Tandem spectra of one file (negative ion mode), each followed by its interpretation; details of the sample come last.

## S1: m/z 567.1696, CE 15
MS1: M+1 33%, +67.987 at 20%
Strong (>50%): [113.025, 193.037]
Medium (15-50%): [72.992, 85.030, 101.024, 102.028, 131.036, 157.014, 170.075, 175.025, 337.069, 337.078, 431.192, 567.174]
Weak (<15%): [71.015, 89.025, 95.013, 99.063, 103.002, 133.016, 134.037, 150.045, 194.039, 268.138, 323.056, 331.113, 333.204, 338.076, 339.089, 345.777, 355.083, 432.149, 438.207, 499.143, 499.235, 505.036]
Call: Tentative composition C26H31O14-. It comes off at 5.5 min.
Fragment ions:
- m/z 72.992 C2HO3-
- m/z 85.030 C4H5O2-
- m/z 89.025 C3H5O3-
- m/z 95.013 C5H3O2-
- m/z 101.024 C4H5O3-
- m/z 103.002 C3H3O4-
- m/z 113.025 C5H5O3-
- m/z 131.036 C5H7O4-
- m/z 157.014 C6H5O5-
- m/z 175.025 C6H7O6-
- m/z 193.037 C6H9O7-
- m/z 337.078 C12H17O11-
- m/z 339.089 C19H15O6-
- m/z 355.083 C19H15O7-
- m/z 499.143 C22H27O13- (loss of C4H4O)
- m/z 567.174 C26H31O14- precursor

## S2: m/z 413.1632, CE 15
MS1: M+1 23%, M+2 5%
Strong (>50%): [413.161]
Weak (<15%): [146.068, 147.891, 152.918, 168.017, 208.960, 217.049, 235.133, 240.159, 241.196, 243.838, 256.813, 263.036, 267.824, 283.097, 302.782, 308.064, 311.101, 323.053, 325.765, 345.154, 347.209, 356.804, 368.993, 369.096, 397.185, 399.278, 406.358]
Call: Tentative composition C20H29O7S-. This scan alone may not settle the call. It comes off at 5.5 min.

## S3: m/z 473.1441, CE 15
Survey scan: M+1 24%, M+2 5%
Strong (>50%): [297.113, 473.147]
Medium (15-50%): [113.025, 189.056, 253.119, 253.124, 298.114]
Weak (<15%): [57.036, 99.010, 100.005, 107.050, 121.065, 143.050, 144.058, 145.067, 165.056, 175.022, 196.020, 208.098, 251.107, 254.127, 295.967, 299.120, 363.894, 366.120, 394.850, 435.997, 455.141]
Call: Ion C24H25O10-, likely [M-H]- of C24H26O10; structure open. It comes off at 5.7 min.
Ranked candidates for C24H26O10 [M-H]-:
- Enterolactone 3''-glucuronide, O=C1OCC(Cc2cccc(OC3OC(C(=O)O)C(O)C(O)C3O)c2)C1Cc1cccc(O)c1: 0.34
- Enterolactone 3'-glucuronide, O=C1OCC(Cc2cccc(O)c2)C1Cc1cccc(OC2OC(C(=O)O)C(O)C(O)C2O)c1: 0.19
- none of these: 0.47
Fragment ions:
- m/z 57.036 C3H5O-
- m/z 107.050 C7H7O-
- m/z 113.025 C5H5O3-
- m/z 121.065 C8H9O-
- m/z 145.067 C10H9O-
- m/z 165.056 C9H9O3-
- m/z 189.056 C11H9O3-
- m/z 251.107 C17H15O2-
- m/z 253.124 C17H17O2-
- m/z 297.113 C18H17O4- (loss of C6H8O6)
- m/z 473.147 C24H25O10- precursor

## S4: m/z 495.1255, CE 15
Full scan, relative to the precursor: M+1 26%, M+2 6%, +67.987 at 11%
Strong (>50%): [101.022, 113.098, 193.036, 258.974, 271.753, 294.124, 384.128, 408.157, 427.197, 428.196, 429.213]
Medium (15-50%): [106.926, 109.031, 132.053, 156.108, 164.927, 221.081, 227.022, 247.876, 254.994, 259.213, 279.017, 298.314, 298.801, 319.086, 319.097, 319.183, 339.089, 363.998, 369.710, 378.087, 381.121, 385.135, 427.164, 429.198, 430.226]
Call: Tentative composition C24H24NaO10-. Another ion of the same compound would help confirm this. Some main peaks are unassigned, so the spectrum may be mixed. It comes off at 5.8 min.

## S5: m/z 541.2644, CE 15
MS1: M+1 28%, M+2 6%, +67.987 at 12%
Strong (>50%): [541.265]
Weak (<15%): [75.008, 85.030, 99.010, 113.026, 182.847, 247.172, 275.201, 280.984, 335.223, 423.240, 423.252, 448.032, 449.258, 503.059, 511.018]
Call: Tentative composition C27H41O11-. This scan alone may not settle the call. It comes off at 5.9 min.
Fragment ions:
- m/z 75.008 C2H3O3-
- m/z 85.030 C4H5O2-
- m/z 99.010 C4H3O3-
- m/z 113.026 C5H5O3-
- m/z 247.172 C16H23O2-
- m/z 275.201 C18H27O2-
- m/z 335.223 C20H31O4-
- m/z 423.240 C23H35O7- (loss of C4H6O4)
- m/z 449.258 C25H37O7- (loss of C2H4O4)
- m/z 541.265 C27H41O11- precursor

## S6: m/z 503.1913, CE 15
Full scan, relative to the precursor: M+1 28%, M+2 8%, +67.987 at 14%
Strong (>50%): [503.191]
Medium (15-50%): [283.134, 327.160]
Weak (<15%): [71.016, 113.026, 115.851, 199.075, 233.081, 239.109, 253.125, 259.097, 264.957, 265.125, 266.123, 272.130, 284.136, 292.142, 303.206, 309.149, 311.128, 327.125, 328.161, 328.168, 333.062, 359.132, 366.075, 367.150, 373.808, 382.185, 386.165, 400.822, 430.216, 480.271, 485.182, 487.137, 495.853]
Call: Tentative composition C26H31O10-. It comes off at 6.0 min.
Fragment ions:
- m/z 199.075 C13H11O2-
- m/z 233.081 C13H13O4-
- m/z 239.109 C16H15O2-
- m/z 253.125 C17H17O2-
- m/z 259.097 C15H15O4-
- m/z 265.125 C18H17O2-
- m/z 283.134 C18H19O3-
- m/z 309.149 C20H21O3- (loss of C6H10O7)
- m/z 311.128 C19H19O4- (loss of C7H12O6)
- m/z 327.125 C19H19O5- (loss of C7H12O5)
- m/z 327.160 C20H23O4- (loss of C6H8O6)
- m/z 333.062 C16H13O8- (loss of C10H18O2)
- m/z 485.182 C26H29O9- (loss of H2O)
- m/z 503.191 C26H31O10- precursor

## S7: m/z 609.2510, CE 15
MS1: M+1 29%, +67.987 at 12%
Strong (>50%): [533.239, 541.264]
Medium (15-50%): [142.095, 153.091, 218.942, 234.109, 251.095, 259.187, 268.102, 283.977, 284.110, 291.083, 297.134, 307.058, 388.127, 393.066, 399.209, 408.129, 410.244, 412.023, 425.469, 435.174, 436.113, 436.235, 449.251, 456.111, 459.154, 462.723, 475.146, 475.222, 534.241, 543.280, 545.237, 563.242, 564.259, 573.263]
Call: Tentative composition C28H42NaO13-. Another ion of the same compound would help confirm this. It comes off at 6.1 min.
Fragment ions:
- m/z 218.942 C3NaO10-
- m/z 251.095 C13H15O5-
- m/z 449.251 C23H38NaO7- (loss of C5H4O6)
- m/z 459.154 C20H27O12- (loss of C8H15NaO)
- m/z 475.222 C22H35O11- (loss of C6H7NaO2)
- m/z 545.237 C27H38NaO10- (loss of CH2O2 + H2O)

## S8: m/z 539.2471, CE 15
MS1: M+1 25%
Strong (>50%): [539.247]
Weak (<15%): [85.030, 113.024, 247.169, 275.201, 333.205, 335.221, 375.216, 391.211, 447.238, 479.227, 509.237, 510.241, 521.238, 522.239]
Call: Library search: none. Formula candidates: C31H39O6S- 0.33; C22H39N2O13- 0.31; C34H35O6- 0.14. Losses from the precursor: H2O to 521.238, CH2O to 509.237, C2H4O2 to 479.227. It comes off at 6.3 min.

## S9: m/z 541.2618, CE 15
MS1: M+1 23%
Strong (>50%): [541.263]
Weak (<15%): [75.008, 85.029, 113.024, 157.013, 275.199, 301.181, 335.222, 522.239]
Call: Tentative composition C27H41O11-. Another ion of the same compound would help confirm this. It comes off at 6.3 min.
Fragment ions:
- m/z 75.008 C2H3O3-
- m/z 85.029 C4H5O2-
- m/z 113.024 C5H5O3-
- m/z 157.013 C6H5O5-
- m/z 301.181 C19H25O3-
- m/z 335.222 C20H31O4-
- m/z 541.263 C27H41O11- precursor

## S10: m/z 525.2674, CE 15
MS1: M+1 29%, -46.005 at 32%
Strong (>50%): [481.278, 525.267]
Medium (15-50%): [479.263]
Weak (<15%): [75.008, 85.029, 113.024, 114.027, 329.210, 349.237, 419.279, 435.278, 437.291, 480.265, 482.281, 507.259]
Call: Tentative composition C27H41O10-. This scan alone may not settle the call. It comes off at 6.4 min.
Fragment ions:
- m/z 113.024 C5H5O3-
- m/z 329.210 C21H29O3- (loss of C6H12O7)
- m/z 349.237 C21H33O4- (loss of C6H8O6)
- m/z 435.278 C25H39O6- (loss of C2H2O4)
- m/z 437.291 C25H41O6- (loss of C2O4)
- m/z 479.263 C26H39O8- (loss of CH2O2)
- m/z 481.278 C26H41O8- (loss of CO2)
- m/z 525.267 C27H41O10- precursor

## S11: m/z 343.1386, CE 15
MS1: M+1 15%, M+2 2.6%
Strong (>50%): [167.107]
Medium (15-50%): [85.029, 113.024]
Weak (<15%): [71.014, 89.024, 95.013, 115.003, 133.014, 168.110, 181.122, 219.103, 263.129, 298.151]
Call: Ion C16H23O8-, likely [M-H]- of C16H24O8; structure open. This scan alone may not settle the call. It comes off at 6.5 min.
Fragment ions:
- m/z 71.014 C3H3O2-
- m/z 85.029 C4H5O2-
- m/z 89.024 C3H5O3-
- m/z 95.013 C5H3O2-
- m/z 113.024 C5H5O3-
- m/z 115.003 C4H3O4-
- m/z 133.014 C4H5O5-
- m/z 167.107 C10H15O2- (loss of C6H8O6)
- m/z 181.122 C11H17O2- (loss of C5H6O6)

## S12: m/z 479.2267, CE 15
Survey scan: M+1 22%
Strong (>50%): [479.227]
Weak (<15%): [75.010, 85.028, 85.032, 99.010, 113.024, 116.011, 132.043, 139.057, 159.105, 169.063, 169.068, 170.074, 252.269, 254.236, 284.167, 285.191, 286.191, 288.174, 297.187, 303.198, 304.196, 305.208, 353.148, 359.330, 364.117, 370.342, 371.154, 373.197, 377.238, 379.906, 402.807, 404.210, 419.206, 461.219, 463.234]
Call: Tentative composition C25H35O9-. This scan alone may not settle the call. It comes off at 6.6 min.
Fragment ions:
- m/z 75.010 C2H3O3-
- m/z 85.028 C4H5O2-
- m/z 99.010 C4H3O3-
- m/z 113.024 C5H5O3-
- m/z 297.187 C20H25O2- (loss of C5H10O7)
- m/z 303.198 C19H27O3- (loss of C6H8O6)
- m/z 419.206 C23H31O7- (loss of C2H4O2)
- m/z 461.219 C25H33O8- (loss of H2O)
- m/z 479.227 C25H35O9- precursor

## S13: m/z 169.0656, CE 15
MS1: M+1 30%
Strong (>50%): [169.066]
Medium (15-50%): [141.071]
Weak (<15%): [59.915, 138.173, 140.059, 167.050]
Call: Ion C12H9O-, likely [M-H]- of C12H10O; structure open. It comes off at 6.7 min.
Ranked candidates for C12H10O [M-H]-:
- 1,2-dihydroacenaphthylen-3-ol, Oc1ccc2cccc3c2c1CC3: 0.04
- bicyclo[5.4.1]dodeca-1(11),2,5,7,9-pentaen-4-one, O=C1C=CC2=CC=CC=C(C=C1)C2: 0.04
- 1,2-dihydroacenaphthylen-5-ol, Oc1ccc2c3c(cccc13)CC2: 0.04
- 1,2-dihydrocyclobuta[b]naphthalen-3-ol, Oc1c2c(cc3ccccc13)CC2: 0.04
- bicyclo[4.4.1]undeca-1(10),2,4,6,8-pentaene-3-carbaldehyde, O=CC1=CC2=CC=CC=C(C=C1)C2: 0.04
- none of these: 0.80
Fragment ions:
- m/z 141.071 C11H9- (loss of CO)
- m/z 169.066 C12H9O- precursor

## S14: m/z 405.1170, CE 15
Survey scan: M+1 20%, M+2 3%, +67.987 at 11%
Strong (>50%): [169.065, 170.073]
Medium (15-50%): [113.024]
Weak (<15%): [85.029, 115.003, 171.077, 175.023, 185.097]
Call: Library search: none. Formula candidates: C19H16F3N4O3- 0.25. It comes off at 6.8 min.

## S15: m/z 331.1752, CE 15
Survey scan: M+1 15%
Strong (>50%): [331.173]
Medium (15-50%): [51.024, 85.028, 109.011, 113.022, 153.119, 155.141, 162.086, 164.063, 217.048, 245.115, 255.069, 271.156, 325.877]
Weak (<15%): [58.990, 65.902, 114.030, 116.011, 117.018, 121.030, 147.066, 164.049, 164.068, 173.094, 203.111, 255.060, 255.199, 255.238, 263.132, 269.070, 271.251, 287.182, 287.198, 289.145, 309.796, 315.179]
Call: Tentative composition C16H27O7-. Some main peaks are unassigned, so the spectrum may be mixed. It comes off at 7.1 min.

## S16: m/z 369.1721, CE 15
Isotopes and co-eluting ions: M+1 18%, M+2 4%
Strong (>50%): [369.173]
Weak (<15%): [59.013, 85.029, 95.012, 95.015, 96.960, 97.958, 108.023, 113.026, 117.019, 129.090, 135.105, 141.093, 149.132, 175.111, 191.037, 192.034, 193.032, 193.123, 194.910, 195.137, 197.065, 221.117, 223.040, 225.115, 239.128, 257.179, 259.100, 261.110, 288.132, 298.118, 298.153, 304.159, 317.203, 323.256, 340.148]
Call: [M-H]- of C19H30O5S, probably epiandrosterone sulfate, CC12CCC3C(CCC4CC(OS(=O)(=O)O)CCC43C)C1CCC2=O. Class: Steroids and steroid derivatives. This scan alone may not settle the call. It comes off at 7.2 min.
Ranked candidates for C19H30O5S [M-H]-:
- epiandrosterone sulfate, CC12CCC3C(CCC4CC(OS(=O)(=O)O)CCC43C)C1CCC2=O: 0.73
- 4-androsten-3beta,17beta-diol 17-sulfate, CC12CCC(O)C=C1CCC1C2CCC2(C)C(OS(=O)(=O)O)CCC12: 0.04
- none of these: 0.23
Fragment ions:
- m/z 59.013 C2H3O2-
- m/z 85.029 C4H5O2-
- m/z 95.015 C5H3O2-
- m/z 96.960 HO4S- hydrogen sulfate
- m/z 117.019 C4H5O4-
- m/z 141.093 C8H13O2-
- m/z 191.037 C7H11O4S- (loss of C12H18O)
- m/z 193.032 C10H9O2S- (loss of C9H20O3)
- m/z 193.123 C12H17O2- (loss of C7H12O3S)
- m/z 197.065 C10H13O2S- (loss of C9H16O3)
- m/z 221.117 C13H17O3- (loss of C6H12O2S)
- m/z 239.128 C13H19O4- (loss of C6H10OS)
- m/z 259.100 C12H19O4S- (loss of C7H10O)
- m/z 369.173 C19H29O5S- precursor

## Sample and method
Mass spectrometer: Waters SYNAPT G2-S
